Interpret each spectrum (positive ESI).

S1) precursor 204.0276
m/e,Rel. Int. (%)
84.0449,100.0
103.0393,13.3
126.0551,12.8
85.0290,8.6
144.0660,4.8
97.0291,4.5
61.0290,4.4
Low-mass fragments fit 85.0290 C4H5O2+, 84.0449 C4H6NO+. No confident formula. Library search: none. RT = 6.0 min

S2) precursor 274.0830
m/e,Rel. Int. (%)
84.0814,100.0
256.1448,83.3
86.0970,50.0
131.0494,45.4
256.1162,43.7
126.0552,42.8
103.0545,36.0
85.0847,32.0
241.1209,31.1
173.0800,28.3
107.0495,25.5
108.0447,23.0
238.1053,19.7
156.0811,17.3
Low-mass fragments fit 156.0811 C11H10N+, 126.0552 C6H8NO2+, 108.0447 C6H6NO+, 107.0495 C7H7O+, 103.0545 C8H7+, 86.0970 C5H12N+, 84.0814 C5H10N+. No confident formula. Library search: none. RT = 6.1 min

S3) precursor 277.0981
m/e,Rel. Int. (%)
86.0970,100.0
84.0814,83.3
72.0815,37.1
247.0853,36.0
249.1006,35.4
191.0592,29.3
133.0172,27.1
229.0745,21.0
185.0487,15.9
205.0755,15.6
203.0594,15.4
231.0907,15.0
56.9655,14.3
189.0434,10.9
Reads as calcium adduct ion (CaC13H19NO3+). RT = 6.1 min

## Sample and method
Sample origin: Caenorhabditis elegans
Instrument: Q Exactive HF
This injection: material: spent medium (exo-metabolome); genotype: wild type (N2); method: MS2 acquisition: prm
Dataset: Modular metabolite assembly in C. elegans depends on carboxylesterases and formation of lysosome-related organelles
Tags: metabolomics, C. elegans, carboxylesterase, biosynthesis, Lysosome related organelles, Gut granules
